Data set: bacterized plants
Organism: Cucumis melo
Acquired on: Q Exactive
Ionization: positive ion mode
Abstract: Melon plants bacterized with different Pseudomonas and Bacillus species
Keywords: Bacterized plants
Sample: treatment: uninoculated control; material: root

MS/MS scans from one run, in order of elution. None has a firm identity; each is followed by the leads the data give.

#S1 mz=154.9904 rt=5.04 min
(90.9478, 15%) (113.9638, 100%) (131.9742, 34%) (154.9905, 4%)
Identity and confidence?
Likely inorganic or metal-containing ion.

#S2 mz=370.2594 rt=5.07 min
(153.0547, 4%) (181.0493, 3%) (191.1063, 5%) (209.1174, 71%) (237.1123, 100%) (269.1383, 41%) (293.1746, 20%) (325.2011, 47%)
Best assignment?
Ion formula probably C20H36NO5+.
Assigned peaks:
  153.0547 = C8H9O3+
  191.1063 = C12H15O2+
  209.1174 = C12H17O3+
  269.1383 = C14H21O5+
  293.1746 = C17H25O4+
  325.2011 = C18H29O5+

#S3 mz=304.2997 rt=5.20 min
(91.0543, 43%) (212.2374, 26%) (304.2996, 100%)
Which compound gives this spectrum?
[M]+ of C21H38N: Benzododecinium, CCCCCCCCCCCC[N+](C)(C)Cc1ccccc1, or an isomer much like it.
Assigned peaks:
  91.0543 = C7H7+
  212.2374 = C14H30N+
  304.2996 = C21H38N+ precursor
Structure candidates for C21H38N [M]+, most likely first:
  Benzododecinium, CCCCCCCCCCCC[N+](C)(C)Cc1ccccc1 (0.97)
  other (0.03)

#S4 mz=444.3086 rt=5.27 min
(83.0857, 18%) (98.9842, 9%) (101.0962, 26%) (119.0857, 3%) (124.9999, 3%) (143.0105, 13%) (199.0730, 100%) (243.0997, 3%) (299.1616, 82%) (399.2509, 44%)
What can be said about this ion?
C20H47NO7P+; most likely C20H43O7P as [M+NH4]+. No structure assigned.
Assigned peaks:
  83.0857 = C6H11+
  98.9842 = H4O4P+
  101.0962 = C6H13O+
  143.0105 = C2H8O5P+
  199.0730 = C6H16O5P+
  299.1616 = C12H28O6P+
  399.2509 = C18H40O7P+
Structure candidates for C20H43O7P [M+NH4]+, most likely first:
  CCCCCCOCCOP(=O)(OCCOCCCC)OCCOCCCC (in silico) (0.10)
  other (0.90)

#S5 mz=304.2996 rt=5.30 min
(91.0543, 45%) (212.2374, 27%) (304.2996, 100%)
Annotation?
[M]+ of C21H38N: Benzododecinium, CCCCCCCCCCCC[N+](C)(C)Cc1ccccc1, or an isomer much like it. Likely class: Benzene and substituted derivatives.
Assigned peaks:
  91.0543 = C7H7+
  212.2374 = C14H30N+
  304.2996 = C21H38N+ precursor
Structure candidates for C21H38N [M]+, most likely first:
  Benzododecinium, CCCCCCCCCCCC[N+](C)(C)Cc1ccccc1 (0.97)
  other (0.03)

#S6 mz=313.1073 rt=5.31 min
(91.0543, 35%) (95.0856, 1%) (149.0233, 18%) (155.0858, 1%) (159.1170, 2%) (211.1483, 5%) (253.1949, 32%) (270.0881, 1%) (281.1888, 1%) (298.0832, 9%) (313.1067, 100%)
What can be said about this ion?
C18H17O5+; most likely C18H16O5 as [M+H]+. No structure assigned.
Assigned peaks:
  91.0543 = C7H7+
  149.0233 = C8H5O3+
  155.0858 = C12H11+
  298.0832 = C17H14O5+•
  313.1067 = C18H17O5+ precursor

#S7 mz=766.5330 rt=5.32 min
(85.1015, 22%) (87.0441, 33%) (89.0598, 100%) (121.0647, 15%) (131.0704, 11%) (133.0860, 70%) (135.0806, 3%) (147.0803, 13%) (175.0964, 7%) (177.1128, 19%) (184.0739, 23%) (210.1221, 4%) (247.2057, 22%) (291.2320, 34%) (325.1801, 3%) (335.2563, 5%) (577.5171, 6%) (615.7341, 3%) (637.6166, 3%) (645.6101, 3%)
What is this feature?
[M+NH4]+ of C39H72O13; a weak lead is CCCCCCCCCc1ccc(OCCOCCOCCOCCOCCOCCOCCOCCOCCOCCOCCOCCO)cc1 or something close to it.
Assigned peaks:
  85.1015 = C6H13+
  87.0441 = C4H7O2+
  89.0598 = C4H9O2+
  121.0647 = C8H9O+
  131.0704 = C6H11O3+
  133.0860 = C6H13O3+
  147.0803 = C10H11O+
  175.0964 = C8H15O4+
  177.1128 = C8H17O4+
  184.0739 = C9H12O4+•
  247.2057 = C17H27O+
  291.2320 = C19H31O2+
  577.5171 = C37H69O4+
Structure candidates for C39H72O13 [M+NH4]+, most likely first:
  CCCCCCCCCc1ccc(OCCOCCOCCOCCOCCOCCOCCOCCOCCOCCOCCOCCO)cc1 (0.33)
  CCCCCCC(C)(C)c1ccc(OCCOCCOCCOCCOCCOCCOCCOCCOCCOCCOCCOCCO)cc1 (0.04)
  other (0.63)

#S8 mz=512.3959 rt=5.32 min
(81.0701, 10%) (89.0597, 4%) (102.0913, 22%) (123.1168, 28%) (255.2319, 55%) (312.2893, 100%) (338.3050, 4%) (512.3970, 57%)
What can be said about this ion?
C29H54NO6+; most likely C29H53NO6 as [M+H]+. No structure assigned.
Assigned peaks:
  81.0701 = C6H9+
  102.0913 = C5H12NO+
  123.1168 = C9H15+
  255.2319 = C16H31O2+
  312.2893 = C19H38NO2+
  512.3970 = C29H54NO6+ precursor
Structure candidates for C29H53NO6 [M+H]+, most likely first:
  CCCCCCCCCCCCCC(=O)OCCN1C(C)(C)CC(OC(=O)CCC(=O)O)CC1(C)C (in silico) (0.17)
  other (0.83)

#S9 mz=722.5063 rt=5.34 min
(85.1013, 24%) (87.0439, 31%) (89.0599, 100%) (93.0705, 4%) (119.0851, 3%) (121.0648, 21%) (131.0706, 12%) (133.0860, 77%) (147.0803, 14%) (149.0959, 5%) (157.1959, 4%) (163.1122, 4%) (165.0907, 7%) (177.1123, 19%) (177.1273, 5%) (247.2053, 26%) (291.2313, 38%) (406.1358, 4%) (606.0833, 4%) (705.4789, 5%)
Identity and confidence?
[M+NH4]+ of C37H68O12; a weak lead is CCCCCCCCCc1ccc(OCCOCCOCCOCCOCCOCCOCCOCCOCCOCCOCCO)cc1 or something close to it.
Assigned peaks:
  85.1013 = C6H13+
  87.0439 = C4H7O2+
  89.0599 = C4H9O2+
  93.0705 = C7H9+
  121.0648 = C8H9O+
  131.0706 = C6H11O3+
  133.0860 = C6H13O3+
  147.0803 = C10H11O+
  149.0959 = C10H13O+
  163.1122 = C11H15O+
  165.0907 = C10H13O2+
  177.1123 = C8H17O4+
  177.1273 = C12H17O+
  247.2053 = C17H27O+
  291.2313 = C19H31O2+
  705.4789 = C37H69O12+
Structure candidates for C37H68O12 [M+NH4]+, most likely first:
  CCCCCCCCCc1ccc(OCCOCCOCCOCCOCCOCCOCCOCCOCCOCCOCCO)cc1 (0.37)
  CCCCCCC(C)(C)c1ccc(OCCOCCOCCOCCOCCOCCOCCOCCOCCOCCOCCO)cc1 (0.11)
  CCC(C)CCC(CC)c1ccc(OCCOCCOCCOCCOCCOCCOCCOCCOCCOCCOCCO)cc1 (0.06)
  other (0.46)

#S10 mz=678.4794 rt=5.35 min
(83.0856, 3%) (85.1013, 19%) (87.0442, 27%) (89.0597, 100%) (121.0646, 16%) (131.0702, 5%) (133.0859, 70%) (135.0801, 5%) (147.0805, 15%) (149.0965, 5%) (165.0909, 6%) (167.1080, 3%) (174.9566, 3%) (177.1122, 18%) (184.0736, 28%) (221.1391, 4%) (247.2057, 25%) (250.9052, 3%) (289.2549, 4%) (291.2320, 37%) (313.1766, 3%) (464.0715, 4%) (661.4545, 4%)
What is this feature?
[M+NH4]+ of C35H64O11; a weak lead is CCCCCCCCCc1ccc(OCCOCCOCCOCCOCCOCCOCCOCCOCCOCCO)cc1 or something close to it.
Assigned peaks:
  85.1013 = C6H13+
  87.0442 = C4H7O2+
  89.0597 = C4H9O2+
  121.0646 = C8H9O+
  131.0702 = C6H11O3+
  133.0859 = C6H13O3+
  135.0801 = C9H11O+
  147.0805 = C10H11O+
  149.0965 = C10H13O+
  165.0909 = C10H13O2+
  177.1122 = C8H17O4+
  184.0736 = C9H12O4+•
  247.2057 = C17H27O+
  291.2320 = C19H31O2+
  661.4545 = C35H65O11+
Structure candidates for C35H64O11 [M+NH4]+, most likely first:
  CCCCCCCCCc1ccc(OCCOCCOCCOCCOCCOCCOCCOCCOCCOCCO)cc1 (0.17)
  CCCCCCC(C)(C)c1ccc(OCCOCCOCCOCCOCCOCCOCCOCCOCCOCCO)cc1 (0.14)
  CC(C)CC(C)CC(C)c1ccc(OCCOCCOCCOCCOCCOCCOCCOCCOCCOCCO)cc1 (0.06)
  other (0.63)

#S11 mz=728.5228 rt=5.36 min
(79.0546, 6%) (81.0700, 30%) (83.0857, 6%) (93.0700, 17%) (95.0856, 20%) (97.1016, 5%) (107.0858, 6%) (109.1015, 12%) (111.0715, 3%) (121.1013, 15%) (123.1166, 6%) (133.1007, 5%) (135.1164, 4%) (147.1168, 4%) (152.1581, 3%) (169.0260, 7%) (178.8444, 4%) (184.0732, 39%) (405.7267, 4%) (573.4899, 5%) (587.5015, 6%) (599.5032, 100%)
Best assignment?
Ion formula probably C40H75NO8P+.
Assigned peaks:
  79.0546 = C6H7+
  81.0700 = C6H9+
  83.0857 = C6H11+
  93.0700 = C7H9+
  95.0856 = C7H11+
  97.1016 = C7H13+
  107.0858 = C8H11+
  109.1015 = C8H13+
  121.1013 = C9H13+
  123.1166 = C9H15+
  133.1007 = C10H13+
  135.1164 = C10H15+
  169.0260 = C4H10O5P+
  184.0732 = C5H15NO4P+
  573.4899 = C37H65O4+
  587.5015 = C38H67O4+
  599.5032 = C39H67O4+

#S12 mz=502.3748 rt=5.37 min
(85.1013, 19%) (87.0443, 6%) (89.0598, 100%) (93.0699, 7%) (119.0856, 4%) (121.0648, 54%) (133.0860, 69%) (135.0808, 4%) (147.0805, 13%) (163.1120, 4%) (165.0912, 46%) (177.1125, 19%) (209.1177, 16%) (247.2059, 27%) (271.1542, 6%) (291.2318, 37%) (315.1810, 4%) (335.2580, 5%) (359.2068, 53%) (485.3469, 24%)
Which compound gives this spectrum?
[M+NH4]+ of C27H48O7; a weak lead is CCCCCCCCCc1ccc(OCCOCCOCCOCCOCCOCCO)cc1 or something close to it.
Assigned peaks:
  85.1013 = C6H13+
  87.0443 = C4H7O2+
  93.0699 = C7H9+
  121.0648 = C8H9O+
  147.0805 = C10H11O+
  163.1120 = C11H15O+
  165.0912 = C10H13O2+
  209.1177 = C12H17O3+
  247.2059 = C17H27O+
  271.1542 = C14H23O5+
  359.2068 = C18H31O7+
  485.3469 = C27H49O7+
Structure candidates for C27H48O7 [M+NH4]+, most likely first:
  CCCCCCC(C)(C)c1ccc(OCCOCCOCCOCCOCCOCCO)cc1 (0.21)
  CCCCCCCCCc1ccc(OCCOCCOCCOCCOCCOCCO)cc1 (0.14)
  other (0.65)

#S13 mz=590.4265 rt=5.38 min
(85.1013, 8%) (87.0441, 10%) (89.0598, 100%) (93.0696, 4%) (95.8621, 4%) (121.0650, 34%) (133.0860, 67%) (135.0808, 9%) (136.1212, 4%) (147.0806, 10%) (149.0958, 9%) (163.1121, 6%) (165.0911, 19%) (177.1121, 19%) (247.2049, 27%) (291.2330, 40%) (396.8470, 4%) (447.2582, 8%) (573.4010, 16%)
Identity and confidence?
[M+NH4]+ of C31H56O9; a weak lead is CCCCCCCCCc1ccc(OCCOCCOCCOCCOCCOCCOCCOCCO)cc1 or something close to it.
Assigned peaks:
  85.1013 = C6H13+
  87.0441 = C4H7O2+
  93.0696 = C7H9+
  121.0650 = C8H9O+
  135.0808 = C9H11O+
  147.0806 = C10H11O+
  149.0958 = C10H13O+
  163.1121 = C11H15O+
  165.0911 = C10H13O2+
  247.2049 = C17H27O+
  291.2330 = C19H31O2+
  447.2582 = C22H39O9+
  573.4010 = C31H57O9+
Structure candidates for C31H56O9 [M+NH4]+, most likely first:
  CCCCCCCCCc1ccc(OCCOCCOCCOCCOCCOCCOCCOCCO)cc1 (0.30)
  CCCCCCC(C)(C)c1ccc(OCCOCCOCCOCCOCCOCCOCCOCCO)cc1 (0.20)
  other (0.50)

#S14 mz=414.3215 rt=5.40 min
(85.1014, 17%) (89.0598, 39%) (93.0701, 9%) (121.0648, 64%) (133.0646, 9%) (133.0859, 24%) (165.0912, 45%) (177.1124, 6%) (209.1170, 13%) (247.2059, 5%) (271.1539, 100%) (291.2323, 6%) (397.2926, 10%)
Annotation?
C23H44NO5+; most likely C23H40O5 as [M+NH4]+. No structure assigned.
Assigned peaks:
  85.1014 = C6H13+
  93.0701 = C7H9+
  121.0648 = C8H9O+
  133.0646 = C9H9O+
  165.0912 = C10H13O2+
  209.1170 = C12H17O3+
  271.1539 = C14H23O5+
Structure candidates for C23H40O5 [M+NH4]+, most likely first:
  CCCCCCC(C)(C)c1ccc(OCCOCCOCCOCCO)cc1 (0.30)
  other (0.70)

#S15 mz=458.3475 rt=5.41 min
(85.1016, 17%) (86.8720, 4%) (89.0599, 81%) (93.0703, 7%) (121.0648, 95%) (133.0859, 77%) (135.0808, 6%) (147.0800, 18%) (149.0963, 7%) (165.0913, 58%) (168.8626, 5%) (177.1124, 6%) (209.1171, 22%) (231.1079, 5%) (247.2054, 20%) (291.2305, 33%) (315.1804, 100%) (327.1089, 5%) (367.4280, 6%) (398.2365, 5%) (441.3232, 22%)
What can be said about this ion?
[M+NH4]+ of C25H44O6; a weak lead is CCCCCCCCCc1ccc(OCCOCCOCCOCCOCCO)cc1 or something close to it.
Assigned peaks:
  85.1016 = C6H13+
  93.0703 = C7H9+
  121.0648 = C8H9O+
  135.0808 = C9H11O+
  147.0800 = C10H11O+
  149.0963 = C10H13O+
  165.0913 = C10H13O2+
  209.1171 = C12H17O3+
  247.2054 = C17H27O+
  315.1804 = C16H27O6+
  441.3232 = C25H45O6+
Structure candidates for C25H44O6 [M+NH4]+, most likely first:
  CCCCCCC(C)(C)c1ccc(OCCOCCOCCOCCOCCO)cc1 (0.28)
  CCCCCCCCCc1ccc(OCCOCCOCCOCCOCCO)cc1 (0.14)
  other (0.58)

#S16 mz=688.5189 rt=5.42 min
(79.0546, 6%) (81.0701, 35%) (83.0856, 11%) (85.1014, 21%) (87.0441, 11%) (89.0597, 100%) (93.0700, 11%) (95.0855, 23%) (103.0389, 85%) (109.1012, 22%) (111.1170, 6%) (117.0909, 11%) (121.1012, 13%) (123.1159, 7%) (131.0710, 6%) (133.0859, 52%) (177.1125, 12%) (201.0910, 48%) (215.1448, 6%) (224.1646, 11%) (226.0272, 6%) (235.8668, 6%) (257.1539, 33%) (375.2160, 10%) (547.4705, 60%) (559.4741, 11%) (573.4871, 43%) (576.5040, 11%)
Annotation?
C34H74NO12+; most likely C34H70O12 as [M+NH4]+. No structure assigned. Likely class: Organooxygen compounds. This scan alone may not settle the call.
Assigned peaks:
  79.0546 = C6H7+
  81.0701 = C6H9+
  83.0856 = C6H11+
  85.1014 = C6H13+
  87.0441 = C4H7O2+
  89.0597 = C4H9O2+
  93.0700 = C7H9+
  95.0855 = C7H11+
  103.0389 = C4H7O3+
  109.1012 = C8H13+
  111.1170 = C8H15+
  117.0909 = C6H13O2+
  121.1012 = C9H13+
  123.1159 = C9H15+
  131.0710 = C6H11O3+
  133.0859 = C6H13O3+
  177.1125 = C8H17O4+
  201.0910 = C13H13O2+
  224.1646 = C13H22NO2+
  257.1539 = C17H21O2+
  375.2160 = C22H31O5+
Structure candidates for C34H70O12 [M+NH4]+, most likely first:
  CCCCCCCCCCCCOCCOCCOCCOCCOCCOCCOCCOCCOCCOCCOCCO (0.30)
  CCCCCCCCCCOCC(C)OCC(C)OCCOCCOCCOCCOCCOCCOCCOCCOCCO (in silico) (0.05)
  other (0.65)

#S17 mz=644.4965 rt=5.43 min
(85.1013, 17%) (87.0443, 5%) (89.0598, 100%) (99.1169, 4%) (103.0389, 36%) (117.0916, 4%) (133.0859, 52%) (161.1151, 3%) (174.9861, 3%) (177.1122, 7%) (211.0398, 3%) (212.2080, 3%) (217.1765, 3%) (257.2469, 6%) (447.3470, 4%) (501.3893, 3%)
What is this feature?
[M+NH4]+ of C32H66O11; a weak lead is CCCCCCCCCCCCOCCOCCOCCOCCOCCOCCOCCOCCOCCOCCO or something close to it.
Assigned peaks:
  85.1013 = C6H13+
  87.0443 = C4H7O2+
  89.0598 = C4H9O2+
  99.1169 = C7H15+
  103.0389 = C4H7O3+
  133.0859 = C6H13O3+
  177.1122 = C8H17O4+
  257.2469 = C16H33O2+
Structure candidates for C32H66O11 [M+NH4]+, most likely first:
  CCCCCCCCCCCCOCCOCCOCCOCCOCCOCCOCCOCCOCCOCCO (0.63)
  CC(C)CC(C)CC(CC(C)C)OCCOCCOCCOCCOCCOCCOCCOCCOCCOCCO (0.03)
  other (0.34)

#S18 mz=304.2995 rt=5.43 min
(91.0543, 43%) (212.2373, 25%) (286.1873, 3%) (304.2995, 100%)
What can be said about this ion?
C21H38N+; most likely C21H38N as [M]+. No structure assigned. Likely class: Benzene and substituted derivatives.
Assigned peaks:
  91.0543 = C7H7+
  212.2373 = C14H30N+
  304.2995 = C21H38N+ precursor
Structure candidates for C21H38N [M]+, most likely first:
  Benzododecinium, CCCCCCCCCCCC[N+](C)(C)Cc1ccccc1 (0.30)
  benzyl-dodecan-2-yl-dimethylazanium, CCCCCCCCCCC(C)[N+](C)(C)Cc1ccccc1 (0.05)
  other (0.65)

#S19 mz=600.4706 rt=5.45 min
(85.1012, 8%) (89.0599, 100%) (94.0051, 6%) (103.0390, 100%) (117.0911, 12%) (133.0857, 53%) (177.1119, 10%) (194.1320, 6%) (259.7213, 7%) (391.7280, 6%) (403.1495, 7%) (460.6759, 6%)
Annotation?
[M+NH4]+ of C30H62O10; probably Polidocanol, CCCCCCCCCCCCOCCOCCOCCOCCOCCOCCOCCOCCOCCO or a near isomer.
Assigned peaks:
  85.1012 = C6H13+
  89.0599 = C4H9O2+
  103.0390 = C4H7O3+
  117.0911 = C6H13O2+
  133.0857 = C6H13O3+
  177.1119 = C8H17O4+
Structure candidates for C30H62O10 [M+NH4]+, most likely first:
  Polidocanol, CCCCCCCCCCCCOCCOCCOCCOCCOCCOCCOCCOCCOCCO (0.89)
  other (0.11)
